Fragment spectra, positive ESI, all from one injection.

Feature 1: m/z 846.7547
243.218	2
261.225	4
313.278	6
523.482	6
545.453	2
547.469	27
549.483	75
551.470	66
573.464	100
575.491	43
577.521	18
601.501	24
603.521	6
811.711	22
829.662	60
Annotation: Composition C53H100NO6+; not identified further. A better scan would help confirm this. It comes off at 1635 s.

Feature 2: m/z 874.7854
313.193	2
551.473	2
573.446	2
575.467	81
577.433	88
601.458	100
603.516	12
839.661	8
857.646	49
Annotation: Tentative composition C55H104NO6+. It comes off at 1660 s.

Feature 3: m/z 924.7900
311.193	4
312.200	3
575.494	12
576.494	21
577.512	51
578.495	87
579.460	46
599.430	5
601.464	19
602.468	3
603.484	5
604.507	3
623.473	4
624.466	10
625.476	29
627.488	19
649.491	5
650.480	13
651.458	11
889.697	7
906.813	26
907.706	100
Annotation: Composition C59H104NO6+; not identified further. What was isolated is the M+2 isotope of that ion. It comes off at 1631 s.

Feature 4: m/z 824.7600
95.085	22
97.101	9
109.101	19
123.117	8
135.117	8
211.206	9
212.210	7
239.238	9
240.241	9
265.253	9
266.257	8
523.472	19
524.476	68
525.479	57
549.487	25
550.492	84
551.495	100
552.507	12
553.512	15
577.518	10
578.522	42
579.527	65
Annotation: Tentative composition C51H100NO6+. What was isolated is the M+2 isotope of that ion. It comes off at 1649 s.

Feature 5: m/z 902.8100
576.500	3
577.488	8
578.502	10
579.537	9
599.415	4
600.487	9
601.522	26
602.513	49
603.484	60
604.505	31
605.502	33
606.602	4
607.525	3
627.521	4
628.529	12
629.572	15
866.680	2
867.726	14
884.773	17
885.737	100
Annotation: Tentative composition C57H106NO6+. What was isolated is the M+2 isotope of that ion. It comes off at 1660 s.

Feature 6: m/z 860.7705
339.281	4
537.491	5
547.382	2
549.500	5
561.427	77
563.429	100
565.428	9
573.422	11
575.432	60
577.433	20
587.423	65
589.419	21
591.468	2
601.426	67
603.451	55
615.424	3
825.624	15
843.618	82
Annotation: Tentative composition C54H102NO6+. It comes off at 1645 s.

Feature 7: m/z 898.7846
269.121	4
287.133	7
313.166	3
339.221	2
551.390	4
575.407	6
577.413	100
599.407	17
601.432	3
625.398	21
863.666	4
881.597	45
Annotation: Tentative composition C57H104NO6+. A better scan would help confirm this. Much of the strong signal is not assigned to this ion. It comes off at 1649 s.

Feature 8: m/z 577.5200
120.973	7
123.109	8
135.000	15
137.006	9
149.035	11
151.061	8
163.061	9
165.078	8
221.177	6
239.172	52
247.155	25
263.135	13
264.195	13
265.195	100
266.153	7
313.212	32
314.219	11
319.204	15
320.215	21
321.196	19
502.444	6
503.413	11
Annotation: Composition C37H69O4+; not identified further. A better scan would help confirm this. Much of the strong signal is not assigned to this ion. It comes off at 1658 s.

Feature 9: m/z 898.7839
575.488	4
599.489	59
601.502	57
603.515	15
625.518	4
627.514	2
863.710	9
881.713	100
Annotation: Tentative composition C57H104NO6+. It comes off at 1630 s.

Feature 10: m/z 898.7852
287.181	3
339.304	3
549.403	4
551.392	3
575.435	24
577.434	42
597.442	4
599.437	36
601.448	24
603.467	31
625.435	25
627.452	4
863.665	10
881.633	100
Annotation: Tentative composition C57H104NO6+. Much of the strong signal is not assigned to this ion. It comes off at 1640 s.

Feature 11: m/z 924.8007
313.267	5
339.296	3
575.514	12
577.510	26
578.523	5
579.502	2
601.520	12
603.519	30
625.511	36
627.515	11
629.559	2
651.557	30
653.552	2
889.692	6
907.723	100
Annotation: Composition C59H106NO6+; not identified further. It comes off at 1640 s.

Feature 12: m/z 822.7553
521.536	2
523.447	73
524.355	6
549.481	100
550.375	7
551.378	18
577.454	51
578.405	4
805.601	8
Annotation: Tentative composition C51H100NO6+. Much of the strong signal is not assigned to this ion. It comes off at 1645 s.

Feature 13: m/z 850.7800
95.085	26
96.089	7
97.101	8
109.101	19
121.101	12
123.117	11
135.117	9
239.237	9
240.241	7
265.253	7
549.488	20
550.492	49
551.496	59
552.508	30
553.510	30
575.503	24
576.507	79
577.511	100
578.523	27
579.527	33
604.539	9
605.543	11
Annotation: Tentative composition C53H102NO6+. What was isolated is the M+2 isotope of that ion. It comes off at 1655 s.

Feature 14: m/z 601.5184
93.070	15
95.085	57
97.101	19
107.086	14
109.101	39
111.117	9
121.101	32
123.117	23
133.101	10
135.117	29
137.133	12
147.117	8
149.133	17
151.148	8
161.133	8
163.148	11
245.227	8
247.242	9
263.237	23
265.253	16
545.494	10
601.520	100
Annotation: Tentative composition C39H69O4+. It comes off at 1654 s.
Peaks: 93.070: C7H9+ | 95.085: C7H11+ | 97.101: C7H13+ | 107.086: C8H11+ | 109.101: C8H13+ | 111.117: C8H15+ | 121.101: C9H13+ | 123.117: C9H15+ | 133.101: C10H13+ | 135.117: C10H15+ | 137.133: C10H17+ | 147.117: C11H15+ | 149.133: C11H17+ | 151.148: C11H19+ | 161.133: C12H17+ | 163.148: C12H19+ | 245.227: C18H29+ | 247.242: C18H31+ | 263.237: C18H31O+ | 265.253: C18H33O+ | 545.494: C36H65O3+ | 601.520: precursor

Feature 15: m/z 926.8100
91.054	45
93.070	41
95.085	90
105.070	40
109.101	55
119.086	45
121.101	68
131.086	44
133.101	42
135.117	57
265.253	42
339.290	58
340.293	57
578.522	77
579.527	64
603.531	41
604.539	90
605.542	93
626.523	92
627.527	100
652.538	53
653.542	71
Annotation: Composition C59H106NO6+; not identified further. Likely class: Glycerolipids. What was isolated is the M+2 isotope of that ion. It comes off at 1643 s.

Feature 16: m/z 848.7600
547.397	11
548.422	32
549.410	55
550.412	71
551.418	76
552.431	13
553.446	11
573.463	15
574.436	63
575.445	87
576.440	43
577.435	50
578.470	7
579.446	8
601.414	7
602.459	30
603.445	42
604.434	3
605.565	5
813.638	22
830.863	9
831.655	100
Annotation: Tentative composition C53H100NO6+. What was isolated is the M+2 isotope of that ion. It comes off at 1630 s.

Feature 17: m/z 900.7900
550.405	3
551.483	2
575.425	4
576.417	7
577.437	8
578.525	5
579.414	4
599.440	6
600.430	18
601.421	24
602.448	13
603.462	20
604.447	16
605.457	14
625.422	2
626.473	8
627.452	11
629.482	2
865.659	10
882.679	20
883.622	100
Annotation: Tentative composition C57H104NO6+. What was isolated is the M+2 isotope of that ion. It comes off at 1637 s.

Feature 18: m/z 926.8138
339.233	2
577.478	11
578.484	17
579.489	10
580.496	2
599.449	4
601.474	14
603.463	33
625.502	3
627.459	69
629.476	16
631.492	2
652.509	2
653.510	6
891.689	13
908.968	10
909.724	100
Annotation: Composition C59H108NO6+; not identified further. A better scan would help confirm this. Much of the strong signal is not assigned to this ion. It comes off at 1657 s.

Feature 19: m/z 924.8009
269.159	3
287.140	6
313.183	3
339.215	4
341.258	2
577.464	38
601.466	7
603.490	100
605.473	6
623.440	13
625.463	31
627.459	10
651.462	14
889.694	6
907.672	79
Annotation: Tentative composition C59H106NO6+. Much of the strong signal is not assigned to this ion. It comes off at 1649 s.

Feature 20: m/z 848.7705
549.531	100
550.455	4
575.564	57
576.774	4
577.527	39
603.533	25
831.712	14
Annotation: Composition C53H102NO6+; not identified further. It comes off at 1645 s.

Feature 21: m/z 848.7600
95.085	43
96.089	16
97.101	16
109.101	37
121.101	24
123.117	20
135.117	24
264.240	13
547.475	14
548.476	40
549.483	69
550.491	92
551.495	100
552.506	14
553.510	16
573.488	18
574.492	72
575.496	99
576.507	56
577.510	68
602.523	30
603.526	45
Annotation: Composition C53H100NO6+; not identified further. What was isolated is the M+2 isotope of that ion. It comes off at 1630 s.

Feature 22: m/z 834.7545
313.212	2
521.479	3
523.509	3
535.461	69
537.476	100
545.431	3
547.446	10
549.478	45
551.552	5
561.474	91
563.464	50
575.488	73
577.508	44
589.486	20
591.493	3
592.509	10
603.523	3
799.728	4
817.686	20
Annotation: Tentative composition C52H100NO6+. A better scan would help confirm this. It comes off at 1642 s.
Peaks: 535.461: C33H61NO4+• | 561.474: C35H63NO4+• | 577.508: C36H67NO4+• | 592.509: C37H68O5+•

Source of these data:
Source: Homo sapiens
Acquired on: LTQ Velos ETD
This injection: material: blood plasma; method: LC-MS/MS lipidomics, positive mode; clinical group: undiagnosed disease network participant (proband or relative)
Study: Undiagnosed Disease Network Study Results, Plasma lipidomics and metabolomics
